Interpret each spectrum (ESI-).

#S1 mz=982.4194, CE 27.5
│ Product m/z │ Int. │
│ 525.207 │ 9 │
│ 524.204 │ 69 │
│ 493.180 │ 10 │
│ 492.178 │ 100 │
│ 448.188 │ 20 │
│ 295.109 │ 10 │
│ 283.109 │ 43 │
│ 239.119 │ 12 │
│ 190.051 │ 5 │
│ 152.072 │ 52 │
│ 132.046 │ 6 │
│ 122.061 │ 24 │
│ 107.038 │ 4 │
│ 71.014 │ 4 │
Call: Small ions: 152.072 C8H10NO2-, 122.061 C7H8NO-. Formula: undetermined. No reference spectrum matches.

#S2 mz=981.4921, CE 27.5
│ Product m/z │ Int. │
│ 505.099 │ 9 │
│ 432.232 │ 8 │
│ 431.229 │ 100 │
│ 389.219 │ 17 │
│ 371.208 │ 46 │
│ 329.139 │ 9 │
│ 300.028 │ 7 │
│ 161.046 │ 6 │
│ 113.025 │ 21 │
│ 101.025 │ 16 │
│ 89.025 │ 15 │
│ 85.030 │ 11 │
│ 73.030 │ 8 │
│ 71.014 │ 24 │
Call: Small ions: 161.046 C6H9O5-, 113.025 C5H5O3-, 101.025 C4H5O3-, 89.025 C3H5O3-, 85.030 C4H5O2-, 73.030 C3H5O2-, 71.014 C3H3O2-. Commonly read as 113.025 (hexuronic acid or hexose fragment), 89.025 (lactate), though other structures fit. Formula: undetermined. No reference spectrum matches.

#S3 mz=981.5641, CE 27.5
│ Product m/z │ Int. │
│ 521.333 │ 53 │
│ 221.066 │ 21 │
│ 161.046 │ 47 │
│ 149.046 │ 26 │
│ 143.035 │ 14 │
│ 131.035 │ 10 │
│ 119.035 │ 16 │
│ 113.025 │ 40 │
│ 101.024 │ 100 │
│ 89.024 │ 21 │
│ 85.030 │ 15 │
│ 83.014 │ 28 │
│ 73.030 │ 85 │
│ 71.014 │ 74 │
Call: Small ions: 161.046 C6H9O5-, 149.046 C5H9O5-, 143.035 C6H7O4-, 131.035 C5H7O4-, 119.035 C4H7O4-, 113.025 C5H5O3-, 101.024 C4H5O3-, 89.024 C3H5O3-, 85.030 C4H5O2-, 83.014 C4H3O2-, 73.030 C3H5O2-, 71.014 C3H3O2-. Commonly read as 161.046 (hexose fragment), 113.025 (hexuronic acid or hexose fragment), 89.024 (lactate), though other structures fit. Formula: undetermined. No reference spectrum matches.

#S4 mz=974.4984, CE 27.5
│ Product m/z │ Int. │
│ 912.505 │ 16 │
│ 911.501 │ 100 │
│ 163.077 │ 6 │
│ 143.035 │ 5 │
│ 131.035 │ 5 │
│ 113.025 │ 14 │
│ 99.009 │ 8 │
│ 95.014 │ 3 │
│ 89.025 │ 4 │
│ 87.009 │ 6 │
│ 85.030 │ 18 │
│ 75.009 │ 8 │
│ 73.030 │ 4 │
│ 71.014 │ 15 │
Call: Best ion formula, uncertain: C47H76NO20-.

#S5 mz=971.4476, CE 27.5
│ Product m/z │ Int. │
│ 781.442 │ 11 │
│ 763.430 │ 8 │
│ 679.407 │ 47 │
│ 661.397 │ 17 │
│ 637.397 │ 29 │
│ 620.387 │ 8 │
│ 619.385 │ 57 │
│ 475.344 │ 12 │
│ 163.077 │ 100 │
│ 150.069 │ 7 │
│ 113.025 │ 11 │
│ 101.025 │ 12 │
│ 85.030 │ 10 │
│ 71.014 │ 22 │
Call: Small ions: 113.025 C5H5O3-, 101.025 C4H5O3-, 85.030 C4H5O2-, 71.014 C3H3O2-. Formula: undetermined. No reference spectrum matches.

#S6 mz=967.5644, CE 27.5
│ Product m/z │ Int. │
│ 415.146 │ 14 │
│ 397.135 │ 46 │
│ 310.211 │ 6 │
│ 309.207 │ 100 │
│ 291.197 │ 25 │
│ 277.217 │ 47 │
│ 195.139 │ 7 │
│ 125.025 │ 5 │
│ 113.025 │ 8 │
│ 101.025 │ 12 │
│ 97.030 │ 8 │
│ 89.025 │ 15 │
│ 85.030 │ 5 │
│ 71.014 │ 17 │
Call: Small ions: 125.025 C6H5O3-, 113.025 C5H5O3-, 101.025 C4H5O3-, 97.030 C5H5O2-, 89.025 C3H5O3-, 85.030 C4H5O2-, 71.014 C3H3O2-. Commonly read as 89.025 (lactate), though other structures fit. Formula: undetermined. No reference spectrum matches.

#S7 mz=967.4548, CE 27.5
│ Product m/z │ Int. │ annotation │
│ 967.455 │ 100 │ precursor │
│ 131.035 │ 4 │ C5H7O4- │
│ 113.025 │ 12 │ C5H5O3- │
│ 101.024 │ 11 │ C4H5O3- │
│ 99.009 │ 17 │ C4H3O3- │
│ 97.030 │ 7 │ C5H5O2- │
│ 96.960 │ 5 │  │
│ 89.025 │ 9 │ C3H5O3- │
│ 87.009 │ 9 │ C3H3O3- │
│ 85.030 │ 17 │ C4H5O2- │
│ 83.014 │ 5 │ C4H3O2- │
│ 75.009 │ 6 │ C2H3O3- │
│ 73.029 │ 8 │ C3H5O2- │
│ 71.014 │ 30 │ C3H3O2- │
Call: C48H71O20-; most likely C48H72O20 as [M-H]-. No structure assigned.

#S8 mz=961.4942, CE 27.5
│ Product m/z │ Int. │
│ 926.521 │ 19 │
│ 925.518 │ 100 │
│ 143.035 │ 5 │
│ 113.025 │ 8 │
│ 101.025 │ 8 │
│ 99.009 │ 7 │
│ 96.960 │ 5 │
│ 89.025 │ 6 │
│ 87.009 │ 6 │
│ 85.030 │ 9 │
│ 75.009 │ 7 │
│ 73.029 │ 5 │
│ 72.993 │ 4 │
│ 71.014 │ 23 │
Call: Precursor loses HCl to 925.518. Small ions: 143.035 C6H7O4-, 113.025 C5H5O3-, 101.025 C4H5O3-, 99.009 C4H3O3-, 89.025 C3H5O3-, 87.009 C3H3O3-, 85.030 C4H5O2-, 75.009 C2H3O3-, 71.014 C3H3O2-. Formula: undetermined. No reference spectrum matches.

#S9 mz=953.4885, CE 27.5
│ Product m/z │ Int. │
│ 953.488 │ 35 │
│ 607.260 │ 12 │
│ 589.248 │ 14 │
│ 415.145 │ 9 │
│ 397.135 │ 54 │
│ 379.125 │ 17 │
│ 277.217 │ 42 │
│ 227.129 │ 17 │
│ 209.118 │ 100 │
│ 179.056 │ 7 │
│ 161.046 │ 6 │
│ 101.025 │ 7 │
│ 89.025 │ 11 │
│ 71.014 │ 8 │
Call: Small ions: 161.046 C6H9O5-, 101.025 C4H5O3-, 89.025 C3H5O3-, 71.014 C3H3O2-. Formula: undetermined. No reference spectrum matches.

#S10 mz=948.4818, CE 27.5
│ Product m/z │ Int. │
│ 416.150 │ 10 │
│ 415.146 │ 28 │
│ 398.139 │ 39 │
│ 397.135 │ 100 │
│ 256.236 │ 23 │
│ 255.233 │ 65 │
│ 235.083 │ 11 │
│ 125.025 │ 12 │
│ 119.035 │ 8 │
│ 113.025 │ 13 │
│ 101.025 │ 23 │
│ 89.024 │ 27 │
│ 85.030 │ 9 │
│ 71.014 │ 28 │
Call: Small ions: 125.025 C6H5O3-, 119.035 C4H7O4-, 113.025 C5H5O3-, 101.025 C4H5O3-, 89.024 C3H5O3-, 85.030 C4H5O2-, 71.014 C3H3O2-. Commonly read as 89.024 (lactate), though other structures fit. Formula: undetermined. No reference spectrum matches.

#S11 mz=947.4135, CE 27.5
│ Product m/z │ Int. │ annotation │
│ 430.217 │ 7 │  │
│ 429.213 │ 100 │ C21H33O9- │
│ 387.202 │ 11 │ C19H31O8- │
│ 369.192 │ 39 │ C19H29O7- │
│ 179.056 │ 10 │ C6H11O6- │
│ 161.046 │ 10 │ C6H9O5- │
│ 119.035 │ 7 │ C4H7O4- │
│ 113.025 │ 24 │ C5H5O3- │
│ 101.024 │ 16 │ C4H5O3- │
│ 95.014 │ 4 │ C5H3O2- │
│ 89.024 │ 17 │ C3H5O3- │
│ 85.030 │ 11 │ C4H5O2- │
│ 73.030 │ 7 │ C3H5O2- │
│ 71.014 │ 27 │ C3H3O2- │
Call: Best ion formula, uncertain: C44H67O22-.

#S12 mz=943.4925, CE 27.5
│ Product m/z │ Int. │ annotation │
│ 884.476 │ 15 │  │
│ 883.470 │ 73 │ C45H71O17- (C2H4O2 lost) │
│ 623.253 │ 11 │  │
│ 415.144 │ 13 │  │
│ 397.135 │ 46 │ C15H25O12- │
│ 277.217 │ 59 │ C18H29O2- │
│ 225.113 │ 49 │ C12H17O4- │
│ 207.103 │ 100 │ C12H15O3- │
│ 163.113 │ 21 │ C11H15O- │
│ 109.066 │ 29 │ C7H9O- │
│ 101.025 │ 14 │ C4H5O3- │
│ 97.030 │ 11 │ C5H5O2- │
│ 89.025 │ 22 │ C3H5O3- │
│ 71.014 │ 21 │ C3H3O2- │
Call: Best ion formula, uncertain: C47H75O19-.

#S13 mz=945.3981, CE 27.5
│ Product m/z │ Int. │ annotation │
│ 429.213 │ 12 │ C21H33O9- │
│ 221.067 │ 19 │ C8H13O7- │
│ 161.046 │ 40 │ C6H9O5- │
│ 149.046 │ 22 │ C5H9O5- │
│ 143.035 │ 12 │ C6H7O4- │
│ 131.035 │ 10 │ C5H7O4- │
│ 119.035 │ 13 │ C4H7O4- │
│ 113.025 │ 28 │ C5H5O3- │
│ 101.025 │ 88 │ C4H5O3- │
│ 89.025 │ 15 │ C3H5O3- │
│ 85.030 │ 10 │ C4H5O2- │
│ 83.014 │ 31 │ C4H3O2- │
│ 73.030 │ 100 │ C3H5O2- │
│ 71.014 │ 70 │ C3H3O2- │
Call: Best ion formula, uncertain: C44H65O22-.

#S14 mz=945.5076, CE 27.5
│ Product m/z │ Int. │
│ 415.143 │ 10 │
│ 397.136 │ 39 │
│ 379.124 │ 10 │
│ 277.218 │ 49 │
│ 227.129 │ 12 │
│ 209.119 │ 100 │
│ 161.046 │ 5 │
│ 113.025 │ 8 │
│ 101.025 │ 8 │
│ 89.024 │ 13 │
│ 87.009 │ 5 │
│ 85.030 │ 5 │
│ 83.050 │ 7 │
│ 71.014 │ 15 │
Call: Small ions: 113.025 C5H5O3-, 101.025 C4H5O3-, 89.024 C3H5O3-, 85.030 C4H5O2-, 83.050 C5H7O-, 71.014 C3H3O2-. Formula: undetermined. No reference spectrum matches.

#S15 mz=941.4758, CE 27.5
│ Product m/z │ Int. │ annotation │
│ 941.475 │ 100 │ precursor │
│ 645.367 │ 5 │ C36H53O10- │
│ 601.373 │ 4 │  │
│ 487.343 │ 9 │ C30H47O5- │
│ 213.093 │ 5 │ C14H13O2- │
│ 131.035 │ 5 │ C5H7O4- │
│ 113.025 │ 15 │ C5H5O3- │
│ 99.009 │ 18 │ C4H3O3- │
│ 95.014 │ 4 │ C5H3O2- │
│ 87.009 │ 10 │ C3H3O3- │
│ 85.030 │ 21 │ C4H5O2- │
│ 75.009 │ 9 │ C2H3O3- │
│ 73.030 │ 6 │ C3H5O2- │
│ 71.014 │ 23 │ C3H3O2- │
Call: [M-H]- of C47H74O19; a weak lead is CC1OC(OC2C(OC3C(OC4CCC5(C)C(CCC6(C)C5CC=C5C7CC(C)(C(=O)O)CC(O)C7(C)CCC56C)C4(C)CO)OC(C(=O)O)C(O)C3O)OCC(O)C2O)C(O)C(O)C1O or something close to it.
Chance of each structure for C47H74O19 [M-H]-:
- 20% CC1OC(OC2C(OC3C(OC4CCC5(C)C(CCC6(C)C5CC=C5C7CC(C)(C(=O)O)CC(O)C7(C)CCC56C)C4(C)CO)OC(C(=O)O)C(O)C3O)OCC(O)C2O)C(O)C(O)C1O
- 80% other

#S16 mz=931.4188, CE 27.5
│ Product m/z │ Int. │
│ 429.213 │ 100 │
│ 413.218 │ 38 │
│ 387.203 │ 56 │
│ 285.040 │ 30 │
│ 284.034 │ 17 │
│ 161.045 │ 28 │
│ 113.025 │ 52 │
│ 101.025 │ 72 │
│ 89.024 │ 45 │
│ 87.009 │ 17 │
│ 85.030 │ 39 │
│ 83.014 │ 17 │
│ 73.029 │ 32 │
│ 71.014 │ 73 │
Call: Small ions: 113.025 C5H5O3-, 101.025 C4H5O3-, 89.024 C3H5O3-, 87.009 C3H3O3-, 85.030 C4H5O2-, 83.014 C4H3O2-, 73.029 C3H5O2-, 71.014 C3H3O2-. Commonly read as 113.025 (hexuronic acid or hexose fragment), 89.024 (lactate), though other structures fit. Formula: undetermined. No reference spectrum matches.

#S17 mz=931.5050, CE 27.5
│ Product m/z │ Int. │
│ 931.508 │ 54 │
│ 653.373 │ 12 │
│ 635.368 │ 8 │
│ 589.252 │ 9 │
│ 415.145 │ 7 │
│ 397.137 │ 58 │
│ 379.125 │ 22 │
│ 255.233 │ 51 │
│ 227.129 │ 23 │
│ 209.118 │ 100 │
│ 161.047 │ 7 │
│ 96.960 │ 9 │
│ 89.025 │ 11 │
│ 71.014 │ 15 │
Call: Small ions: 89.025 C3H5O3-, 71.014 C3H3O2-. Formula: undetermined. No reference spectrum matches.

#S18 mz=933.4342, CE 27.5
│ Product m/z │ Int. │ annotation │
│ 432.232 │ 11 │  │
│ 431.229 │ 100 │ C21H35O9- │
│ 413.219 │ 32 │ C21H33O8- │
│ 389.218 │ 23 │ C19H33O8- │
│ 371.207 │ 12 │ C19H31O7- │
│ 161.046 │ 31 │ C6H9O5- │
│ 149.046 │ 13 │ C5H9O5- │
│ 113.025 │ 31 │ C5H5O3- │
│ 101.025 │ 66 │ C4H5O3- │
│ 89.025 │ 19 │ C3H5O3- │
│ 85.030 │ 16 │ C4H5O2- │
│ 83.014 │ 19 │ C4H3O2- │
│ 73.030 │ 60 │ C3H5O2- │
│ 71.014 │ 62 │ C3H3O2- │
Call: Best ion formula, uncertain: C44H69O21-.

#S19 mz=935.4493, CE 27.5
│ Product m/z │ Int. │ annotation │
│ 431.228 │ 96 │ C21H35O9- │
│ 371.208 │ 48 │ C19H31O7- │
│ 209.155 │ 22 │ C13H21O2- │
│ 161.046 │ 37 │ C6H9O5- │
│ 153.092 │ 33 │ C9H13O2- │
│ 149.046 │ 17 │ C5H9O5- │
│ 119.035 │ 13 │ C4H7O4- │
│ 113.025 │ 47 │ C5H5O3- │
│ 101.025 │ 92 │ C4H5O3- │
│ 89.025 │ 24 │ C3H5O3- │
│ 85.030 │ 15 │ C4H5O2- │
│ 83.014 │ 33 │ C4H3O2- │
│ 73.030 │ 100 │ C3H5O2- │
│ 71.014 │ 89 │ C3H3O2- │
Call: Best ion formula, uncertain: C44H71O21-.

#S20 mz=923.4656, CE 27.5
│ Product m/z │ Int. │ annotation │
│ 923.465 │ 100 │ precursor │
│ 143.035 │ 6 │ C6H7O4- │
│ 131.035 │ 9 │ C5H7O4- │
│ 113.025 │ 22 │ C5H5O3- │
│ 101.025 │ 4 │ C4H5O3- │
│ 99.009 │ 18 │ C4H3O3- │
│ 95.014 │ 5 │ C5H3O2- │
│ 89.025 │ 5 │ C3H5O3- │
│ 87.009 │ 11 │ C3H3O3- │
│ 85.030 │ 34 │ C4H5O2- │
│ 83.014 │ 4 │ C4H3O2- │
│ 75.009 │ 15 │ C2H3O3- │
│ 73.030 │ 9 │ C3H5O2- │
│ 71.014 │ 33 │ C3H3O2- │
Call: [M-H]- of C47H72O18; a weak lead is CC1OC(OC2C(OC3C(OC4CCC5(C)C(CCC6(C)C5CC=C5C7CC8(C)CC(OC8=O)C7(C)CCC56C)C4(C)CO)OC(C(=O)O)C(O)C3O)OCC(O)C2O)C(O)C(O)C1O or something close to it.
Chance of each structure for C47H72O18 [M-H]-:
- 33% CC1OC(OC2C(OC3C(OC4CCC5(C)C(CCC6(C)C5CC=C5C7CC8(C)CC(OC8=O)C7(C)CCC56C)C4(C)CO)OC(C(=O)O)C(O)C3O)OCC(O)C2O)C(O)C(O)C1O
- 7% Picfeltarraenin IV, CC(C)C1=CC(=O)C(C)(C2C(O)CC3(C)C4CC=C5C(CCC(OC6OCC(O)C(OC7OC(CO)C(O)C(O)C7OC7OC(C)C(O)C(O)C7O)C6O)C5(C)C)C4(C)C(=O)CC23C)O1
- 60% other

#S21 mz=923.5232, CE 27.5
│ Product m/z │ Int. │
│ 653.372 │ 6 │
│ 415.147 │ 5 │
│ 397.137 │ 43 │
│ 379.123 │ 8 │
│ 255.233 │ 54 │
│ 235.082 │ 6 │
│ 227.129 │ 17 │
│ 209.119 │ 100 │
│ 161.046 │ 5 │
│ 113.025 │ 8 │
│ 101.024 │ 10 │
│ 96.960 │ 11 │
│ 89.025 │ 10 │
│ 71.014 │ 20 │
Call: Small ions: 113.025 C5H5O3-, 101.024 C4H5O3-, 89.025 C3H5O3-, 71.014 C3H3O2-. Formula: undetermined. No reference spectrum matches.

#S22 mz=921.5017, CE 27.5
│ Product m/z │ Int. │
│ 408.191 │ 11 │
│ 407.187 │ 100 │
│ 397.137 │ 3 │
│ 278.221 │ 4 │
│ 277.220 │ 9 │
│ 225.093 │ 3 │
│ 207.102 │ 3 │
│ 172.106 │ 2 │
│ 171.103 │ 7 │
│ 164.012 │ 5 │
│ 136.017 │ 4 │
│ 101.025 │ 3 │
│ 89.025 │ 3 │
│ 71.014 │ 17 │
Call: Small ions: 171.103 C9H15O3-, 71.014 C3H3O2-. Formula: undetermined. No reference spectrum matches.

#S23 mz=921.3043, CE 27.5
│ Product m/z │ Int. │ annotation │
│ 448.097 │ 12 │  │
│ 447.094 │ 100 │ C21H19O11- │
│ 286.044 │ 8 │  │
│ 285.041 │ 89 │ C15H9O6- │
│ 284.033 │ 39 │ C15H8O6-• │
│ 256.038 │ 2 │  │
│ 161.046 │ 3 │  │
│ 151.004 │ 3 │  │
│ 133.030 │ 2 │  │
│ 113.025 │ 2 │  │
│ 101.025 │ 4 │ C4H5O3- │
│ 73.030 │ 4 │ C3H5O2- │
│ 71.014 │ 4 │  │
Call: Best ion formula, uncertain: C43H53O22-. Class: Flavonoids.

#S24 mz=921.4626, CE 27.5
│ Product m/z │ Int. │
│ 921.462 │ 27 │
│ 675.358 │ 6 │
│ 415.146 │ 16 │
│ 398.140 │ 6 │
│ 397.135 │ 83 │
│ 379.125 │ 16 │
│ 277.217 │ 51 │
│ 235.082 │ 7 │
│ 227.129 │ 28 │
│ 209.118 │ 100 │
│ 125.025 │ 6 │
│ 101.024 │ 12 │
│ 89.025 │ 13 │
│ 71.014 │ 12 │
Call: Small ions: 125.025 C6H5O3-, 101.024 C4H5O3-, 89.025 C3H5O3-, 71.014 C3H3O2-. Formula: undetermined. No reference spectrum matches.

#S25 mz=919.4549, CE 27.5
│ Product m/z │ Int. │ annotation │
│ 415.234 │ 7 │ C21H35O8- │
│ 221.067 │ 14 │ C8H13O7- │
│ 161.046 │ 37 │ C6H9O5- │
│ 149.046 │ 22 │ C5H9O5- │
│ 143.035 │ 12 │ C6H7O4- │
│ 131.035 │ 12 │ C5H7O4- │
│ 119.035 │ 13 │ C4H7O4- │
│ 113.025 │ 39 │ C5H5O3- │
│ 101.025 │ 96 │ C4H5O3- │
│ 89.025 │ 16 │ C3H5O3- │
│ 85.030 │ 12 │ C4H5O2- │
│ 83.014 │ 27 │ C4H3O2- │
│ 73.030 │ 100 │ C3H5O2- │
│ 71.014 │ 68 │ C3H3O2- │
Call: Best ion formula, uncertain: C44H71O20-.

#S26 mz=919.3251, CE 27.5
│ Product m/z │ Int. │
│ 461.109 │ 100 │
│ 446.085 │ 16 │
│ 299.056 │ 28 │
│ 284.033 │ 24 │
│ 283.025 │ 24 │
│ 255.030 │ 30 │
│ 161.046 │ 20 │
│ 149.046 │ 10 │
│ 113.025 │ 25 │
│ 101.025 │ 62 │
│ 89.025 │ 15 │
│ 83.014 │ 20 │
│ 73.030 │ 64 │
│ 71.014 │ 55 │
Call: Small ions: 161.046 C6H9O5-, 149.046 C5H9O5-, 113.025 C5H5O3-, 101.025 C4H5O3-, 89.025 C3H5O3-, 83.014 C4H3O2-, 73.030 C3H5O2-, 71.014 C3H3O2-. Commonly read as 161.046 (hexose fragment), 113.025 (hexuronic acid or hexose fragment), though other structures fit. Formula: undetermined. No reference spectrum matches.

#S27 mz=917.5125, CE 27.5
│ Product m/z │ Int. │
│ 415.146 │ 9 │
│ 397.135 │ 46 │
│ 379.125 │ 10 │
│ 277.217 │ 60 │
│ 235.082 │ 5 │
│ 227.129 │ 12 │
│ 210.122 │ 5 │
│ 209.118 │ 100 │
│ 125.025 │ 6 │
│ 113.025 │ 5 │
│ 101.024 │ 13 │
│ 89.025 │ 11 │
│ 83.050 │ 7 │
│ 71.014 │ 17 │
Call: Small ions: 125.025 C6H5O3-, 113.025 C5H5O3-, 101.024 C4H5O3-, 89.025 C3H5O3-, 83.050 C5H7O-, 71.014 C3H3O2-. Formula: undetermined. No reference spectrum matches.

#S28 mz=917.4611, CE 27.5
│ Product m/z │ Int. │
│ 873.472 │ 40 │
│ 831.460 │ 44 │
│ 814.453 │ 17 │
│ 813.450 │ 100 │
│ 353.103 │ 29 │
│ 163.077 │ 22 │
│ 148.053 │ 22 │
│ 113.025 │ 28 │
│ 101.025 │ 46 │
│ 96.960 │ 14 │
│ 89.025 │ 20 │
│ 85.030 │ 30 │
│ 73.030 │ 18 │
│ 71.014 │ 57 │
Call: Precursor loses CO2 to 873.472, C3H2O3 to 831.460. Small ions: 113.025 C5H5O3-, 101.025 C4H5O3-, 89.025 C3H5O3-, 85.030 C4H5O2-, 73.030 C3H5O2-, 71.014 C3H3O2-. Commonly read as 113.025 (hexuronic acid or hexose fragment), 89.025 (lactate), though other structures fit. Formula: undetermined. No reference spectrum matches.

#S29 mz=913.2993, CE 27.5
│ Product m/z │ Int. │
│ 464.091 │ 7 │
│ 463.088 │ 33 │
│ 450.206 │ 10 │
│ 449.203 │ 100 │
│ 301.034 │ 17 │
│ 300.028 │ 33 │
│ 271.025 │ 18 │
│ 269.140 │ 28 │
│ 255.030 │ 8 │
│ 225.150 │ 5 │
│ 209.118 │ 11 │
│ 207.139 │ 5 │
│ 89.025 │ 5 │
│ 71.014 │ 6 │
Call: Small ions: 89.025 C3H5O3-, 71.014 C3H3O2-. Formula: undetermined. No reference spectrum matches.

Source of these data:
Study organism: Amorpha fruticosa
Mass spectrometer: Q Exactive
Project: Reference metabolome of Amorpha fruticosa, several tissues, redundant spectra removed
